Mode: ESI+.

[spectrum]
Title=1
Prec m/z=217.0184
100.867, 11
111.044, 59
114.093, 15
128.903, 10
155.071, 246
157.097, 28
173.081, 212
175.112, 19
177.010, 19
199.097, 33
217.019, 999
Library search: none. No formula scored well. Retention 1730 s.

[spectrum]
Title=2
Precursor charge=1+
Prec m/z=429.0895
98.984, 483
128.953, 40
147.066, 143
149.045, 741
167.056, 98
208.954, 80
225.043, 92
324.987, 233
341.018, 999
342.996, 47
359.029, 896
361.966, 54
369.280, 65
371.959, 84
Reads as siloxane background ion. Estimated probability 0.95. Retention 1738 s.

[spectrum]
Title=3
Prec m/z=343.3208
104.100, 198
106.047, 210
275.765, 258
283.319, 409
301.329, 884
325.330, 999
Ion formula probably C21H43O3+. This scan alone may not settle the call. Retention 1765 s.

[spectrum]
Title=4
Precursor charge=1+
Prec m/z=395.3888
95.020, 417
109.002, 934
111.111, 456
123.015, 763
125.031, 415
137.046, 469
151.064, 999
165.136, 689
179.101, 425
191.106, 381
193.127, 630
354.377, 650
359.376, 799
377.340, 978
Ion formula C26H51O2+; adduct and structure open. This scan alone may not settle the call. Much of the strong signal is not assigned to this ion. Retention 1770 s.

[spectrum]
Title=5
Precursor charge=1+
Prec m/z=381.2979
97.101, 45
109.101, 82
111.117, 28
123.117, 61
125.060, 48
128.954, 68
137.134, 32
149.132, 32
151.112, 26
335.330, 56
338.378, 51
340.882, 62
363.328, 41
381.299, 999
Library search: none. No formula scored well. Fragments with one fitting formula: 151.112 C10H15O+, 149.132 C11H17+, 125.060 C7H9O2+, 123.117 C9H15+, 111.117 C8H15+, 109.101 C8H13+, 97.101 C7H13+. Retention 1778 s.

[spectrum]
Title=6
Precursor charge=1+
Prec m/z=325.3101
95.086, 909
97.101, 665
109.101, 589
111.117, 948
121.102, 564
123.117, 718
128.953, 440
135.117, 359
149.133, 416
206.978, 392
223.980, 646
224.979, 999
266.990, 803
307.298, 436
Ion formula C21H41O2+; adduct and structure open. This scan alone may not settle the call. Estimated probability 0.94. Retention 1800 s.
Annotated peaks: m/z 95.086 C7H11+; m/z 97.101 C7H13+; m/z 109.101 C8H13+; m/z 111.117 C8H15+; m/z 121.102 C9H13+; m/z 123.117 C9H15+; m/z 135.117 C10H15+; m/z 149.133 C11H17+

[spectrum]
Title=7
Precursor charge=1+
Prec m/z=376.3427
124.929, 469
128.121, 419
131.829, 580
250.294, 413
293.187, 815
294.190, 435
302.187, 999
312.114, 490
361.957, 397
Ion formula probably C21H46NO4+. This scan alone may not settle the call. Retention 1829 s.

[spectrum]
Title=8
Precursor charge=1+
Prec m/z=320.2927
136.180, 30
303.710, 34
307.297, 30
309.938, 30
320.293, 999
Ion formula probably C19H39NNaO+. Another ion of the same compound would help confirm this. Retention 1841 s.

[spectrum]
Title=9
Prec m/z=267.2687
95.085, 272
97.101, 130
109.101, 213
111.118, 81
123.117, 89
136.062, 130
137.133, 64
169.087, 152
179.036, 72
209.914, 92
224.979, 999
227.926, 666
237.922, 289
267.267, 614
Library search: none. No formula scored well. Fragments with one fitting formula: 137.133 C10H17+, 123.117 C9H15+, 111.118 C8H15+, 109.101 C8H13+, 97.101 C7H13+, 95.085 C7H11+. Retention 1859 s.

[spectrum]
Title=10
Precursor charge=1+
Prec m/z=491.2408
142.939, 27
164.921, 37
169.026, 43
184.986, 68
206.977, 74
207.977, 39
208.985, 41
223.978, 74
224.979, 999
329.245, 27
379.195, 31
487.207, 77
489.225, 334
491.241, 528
Ion formula probably C25H35N2O8+. This scan alone may not settle the call. Retention 1863 s.

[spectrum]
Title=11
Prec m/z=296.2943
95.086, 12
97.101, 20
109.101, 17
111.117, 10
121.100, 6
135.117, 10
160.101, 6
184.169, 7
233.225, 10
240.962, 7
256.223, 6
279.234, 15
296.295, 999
Ion formula probably C19H38NO+. Estimated probability 0.75. Retention 1867 s.
Annotated peaks: m/z 95.086 C7H11+; m/z 97.101 C7H13+; m/z 109.101 C8H13+; m/z 111.117 C8H15+; m/z 135.117 C10H15+; m/z 184.169 C11H22NO+; m/z 296.295 C19H38NO+ precursor

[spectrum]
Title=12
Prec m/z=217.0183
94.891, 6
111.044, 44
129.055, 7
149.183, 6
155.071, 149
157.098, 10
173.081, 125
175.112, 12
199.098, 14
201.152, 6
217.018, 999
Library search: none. No formula scored well. Fragments with one fitting formula: 111.044 C6H7O2+. Retention 1873 s.

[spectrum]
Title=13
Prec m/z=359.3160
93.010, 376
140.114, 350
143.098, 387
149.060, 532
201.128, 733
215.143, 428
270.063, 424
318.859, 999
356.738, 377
Ion formula probably C21H43O4+. Another ion of the same compound would help confirm this. Retention 1877 s.

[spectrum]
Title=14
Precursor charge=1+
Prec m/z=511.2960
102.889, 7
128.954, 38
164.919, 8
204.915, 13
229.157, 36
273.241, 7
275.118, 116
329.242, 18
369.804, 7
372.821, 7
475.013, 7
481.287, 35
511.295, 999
C29H45NaO4P+; most likely C29H45O4P as [M+Na]+. No structure assigned. Another ion of the same compound would help confirm this. Estimated probability 0.85. Retention 1883 s.
Annotated peaks: m/z 229.157 C14H22NaO+; m/z 481.287 C28H43NaO3P+ (CH2O lost); m/z 511.295 C29H45NaO4P+ precursor

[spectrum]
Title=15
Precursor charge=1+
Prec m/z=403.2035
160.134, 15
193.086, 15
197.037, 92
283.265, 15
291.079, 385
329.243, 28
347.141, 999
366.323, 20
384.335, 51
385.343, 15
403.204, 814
Ion formula probably C23H32O4P+. Estimated probability 0.60. Retention 1892 s.
Annotated peaks: m/z 197.037 C9H10O3P+; m/z 291.079 C15H16O4P+; m/z 347.141 C19H24O4P+ (C4H8 lost); m/z 403.204 C23H32O4P+ precursor
Candidates for C23H31O4P [M+H]+, with the chance of each: Cc1cc2c(c(C(C)(C)C)c1)OP(=O)(O)Oc1c(cc(C)cc1C(C)(C)C)C2: 27%; something else: 73%

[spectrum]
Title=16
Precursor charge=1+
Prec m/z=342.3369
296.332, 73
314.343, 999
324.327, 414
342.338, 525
C21H44NO2+; most likely C21H43NO2 as [M+H]+. No structure assigned. Estimated probability 0.89. Retention 1911 s.
Annotated peaks: m/z 296.332 C20H42N+ (CH2O2 lost); m/z 314.343 C20H44NO+ (CO lost); m/z 324.327 C21H42NO+ (H2O lost); m/z 342.338 C21H44NO2+ precursor

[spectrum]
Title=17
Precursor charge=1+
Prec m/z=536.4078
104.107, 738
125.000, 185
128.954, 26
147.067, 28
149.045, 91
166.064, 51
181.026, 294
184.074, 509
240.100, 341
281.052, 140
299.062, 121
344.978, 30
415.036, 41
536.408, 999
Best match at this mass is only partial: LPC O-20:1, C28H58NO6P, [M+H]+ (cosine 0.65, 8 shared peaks). Formula candidates: C28H59NO6P+, score 0.70. The first would be C28H58NO6P as [M+H]+. If C28H59NO6P+: peaks explained: 240.100 C8H19NO5P+, 184.074 C5H15NO4P+, 181.026 C5H10O5P+, 166.064 C5H13NO3P+, 125.000 C2H6O4P+, 104.107 C5H14NO+. Retention 1920 s.

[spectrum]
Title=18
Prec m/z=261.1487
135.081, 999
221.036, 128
Ion formula probably C16H21O3+. This scan alone may not settle the call. Estimated probability 0.80. Retention 1935 s.
Annotated peaks: m/z 135.081 C9H11O+

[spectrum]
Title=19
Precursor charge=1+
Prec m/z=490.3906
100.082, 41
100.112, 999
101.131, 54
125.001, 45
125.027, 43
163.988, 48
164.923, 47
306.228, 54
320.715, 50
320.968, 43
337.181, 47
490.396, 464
Ion formula probably C30H52NO4+. Estimated probability 0.64. Retention 1947 s.
Annotated peaks: m/z 100.112 C6H14N+; m/z 490.396 C30H52NO4+ precursor

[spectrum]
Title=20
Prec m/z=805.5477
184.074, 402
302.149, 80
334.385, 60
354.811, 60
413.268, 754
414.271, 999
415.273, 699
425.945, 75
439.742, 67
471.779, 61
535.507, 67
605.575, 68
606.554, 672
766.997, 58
Ion formula probably C43H79N2NaO8P+. Another ion of the same compound would help confirm this. Estimated probability 0.55. Retention 1956 s.
Annotated peaks: m/z 302.149 C12H26NNaO4P+; m/z 535.507 C33H68NaO3+; m/z 605.575 C40H74N2Na+

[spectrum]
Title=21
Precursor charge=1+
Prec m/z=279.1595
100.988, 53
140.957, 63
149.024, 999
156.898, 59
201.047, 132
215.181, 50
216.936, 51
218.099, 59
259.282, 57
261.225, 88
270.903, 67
C16H23O4+; most likely C16H22O4 as [M+H]+. No structure assigned. Estimated probability 0.73. Retention 1958 s.
Annotated peaks: m/z 100.988 C3HO4+; m/z 149.024 C8H5O3+
Candidates for C16H22O4 [M+H]+, with the chance of each: Diisobutyl phthalate, CC(C)COC(=O)c1ccccc1C(=O)OCC(C)C: 28%; Octyl hydrogen phthalate, CCCCCCCCOC(=O)c1ccccc1C(=O)O: 6%; Dibutyl phthalate, CCCCOC(=O)c1ccccc1C(=O)OCCCC: 6%; MEHP, CCCCC(CC)COC(=O)c1ccccc1C(=O)O: 5%; something else: 55%

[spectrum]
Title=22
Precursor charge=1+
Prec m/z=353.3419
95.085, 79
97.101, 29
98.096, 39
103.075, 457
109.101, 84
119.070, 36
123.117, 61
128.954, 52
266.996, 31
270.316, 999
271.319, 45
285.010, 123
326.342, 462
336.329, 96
Ion formula C23H45O2+; adduct and structure open. This scan alone may not settle the call. Much of the strong signal is not assigned to this ion. Retention 1964 s.

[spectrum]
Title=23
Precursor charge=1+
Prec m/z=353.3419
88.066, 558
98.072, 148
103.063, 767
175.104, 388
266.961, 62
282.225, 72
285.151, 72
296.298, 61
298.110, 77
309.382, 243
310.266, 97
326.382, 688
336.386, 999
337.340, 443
Ion formula C23H45O2+; adduct and structure open. This scan alone may not settle the call. Much of the strong signal is not assigned to this ion. Retention 1965 s.

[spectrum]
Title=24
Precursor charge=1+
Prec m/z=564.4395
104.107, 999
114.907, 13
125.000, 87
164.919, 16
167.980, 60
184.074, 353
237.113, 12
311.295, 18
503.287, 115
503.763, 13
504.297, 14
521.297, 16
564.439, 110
A weak lead: LPC O-22:1, C30H62NO6P, [M+H]+. Estimated probability 0.91. Retention 1982 s.
Annotated peaks: m/z 104.107 C5H14NO+; m/z 125.000 C2H6O4P+; m/z 184.074 C5H15NO4P+; m/z 564.439 C30H63NO6P+ precursor

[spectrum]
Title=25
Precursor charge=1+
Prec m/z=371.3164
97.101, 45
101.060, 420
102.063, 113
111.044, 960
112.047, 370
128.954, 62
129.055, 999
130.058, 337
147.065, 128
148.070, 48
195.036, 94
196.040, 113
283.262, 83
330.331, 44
Tentatively Di(2-ethylhexyl) adipate, CCCCC(CC)COC(=O)CCCCC(=O)OCC(CC)CCCC (C22H42O4, [M+H]+). Estimated probability 0.70. Retention 1995 s.
Annotated peaks: m/z 97.101 C7H13+; m/z 101.060 C5H9O2+; m/z 111.044 C6H7O2+; m/z 129.055 C6H9O3+; m/z 147.065 C6H11O4+
Candidates for C22H42O4 [M+H]+, with the chance of each: Di(2-ethylhexyl) adipate, CCCCC(CC)COC(=O)CCCCC(=O)OCC(CC)CCCC: 70%; Dioctyl adipate, CCCCCCCCOC(=O)CCCCC(=O)OCCCCCCCC: 8%; something else: 22%

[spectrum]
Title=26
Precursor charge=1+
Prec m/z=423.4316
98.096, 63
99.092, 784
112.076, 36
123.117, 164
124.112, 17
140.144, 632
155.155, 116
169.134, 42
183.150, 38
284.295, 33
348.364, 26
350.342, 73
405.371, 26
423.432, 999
Tentatively N-(2,2,6,6-tetramethylpiperidin-4-yl)octadecanamide, CCCCCCCCCCCCCCCCCC(=O)NC1CC(C)(C)NC(C)(C)C1 or a related isomer (C27H54N2O, [M+H]+). Estimated probability 0.65. Retention 2001 s.
Annotated peaks: m/z 98.096 C6H12N+; m/z 99.092 C5H11N2+; m/z 112.076 C6H10NO+; m/z 123.117 C9H15+; m/z 140.144 C9H18N+; m/z 155.155 C9H19N2+; m/z 169.134 C9H17N2O+; m/z 183.150 C10H19N2O+; m/z 284.295 C18H38NO+; m/z 350.342 C23H44NO+ (C4H11N lost); m/z 423.432 C27H55N2O+ precursor
Candidates for C27H54N2O [M+H]+, with the chance of each: N-(2,2,6,6-tetramethylpiperidin-4-yl)octadecanamide, CCCCCCCCCCCCCCCCCC(=O)NC1CC(C)(C)NC(C)(C)C1: 65%; something else: 35%

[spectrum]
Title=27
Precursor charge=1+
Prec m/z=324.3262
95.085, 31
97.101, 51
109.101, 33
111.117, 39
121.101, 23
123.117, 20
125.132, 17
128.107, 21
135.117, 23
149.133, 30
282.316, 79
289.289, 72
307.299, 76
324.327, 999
A weak lead: FA 21:1 amide, C21H41NO, [M+H]+. Estimated probability 0.66. Retention 2019 s.
Annotated peaks: m/z 95.085 C7H11+; m/z 97.101 C7H13+; m/z 109.101 C8H13+; m/z 111.117 C8H15+; m/z 121.101 C9H13+; m/z 123.117 C9H15+; m/z 125.132 C9H17+; m/z 128.107 C7H14NO+; m/z 135.117 C10H15+; m/z 149.133 C11H17+; m/z 282.316 C19H40N+ (C2H2O lost); m/z 289.289 C21H37+ (H2O + NH3 lost); m/z 307.299 C21H39O+ (NH3 lost); m/z 324.327 C21H42NO+ precursor

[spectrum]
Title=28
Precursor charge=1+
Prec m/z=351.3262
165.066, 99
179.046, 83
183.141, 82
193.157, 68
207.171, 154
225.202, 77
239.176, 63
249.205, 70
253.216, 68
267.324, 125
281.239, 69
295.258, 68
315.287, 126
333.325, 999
Ion formula probably C23H43O2+. This scan alone may not settle the call. Much of the strong signal is not assigned to this ion. Retention 2025 s.

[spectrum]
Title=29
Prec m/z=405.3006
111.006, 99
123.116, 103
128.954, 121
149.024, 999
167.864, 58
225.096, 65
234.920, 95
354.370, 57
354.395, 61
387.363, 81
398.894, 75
Ion formula probably C25H41O4+. This scan alone may not settle the call. Estimated probability 0.71. Retention 2043 s.
Annotated peaks: m/z 123.116 C9H15+; m/z 149.024 C8H5O3+

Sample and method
Species: Homo sapiens
Instrument: LTQ Orbitrap Velos
Preparation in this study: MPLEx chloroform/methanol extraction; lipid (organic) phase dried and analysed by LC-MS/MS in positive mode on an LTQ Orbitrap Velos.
Material: Calu-3 2B4 cells
Treatment: icMERS-CoV infection
Time: 0 hours
Method: lipidomics, positive mode
Title: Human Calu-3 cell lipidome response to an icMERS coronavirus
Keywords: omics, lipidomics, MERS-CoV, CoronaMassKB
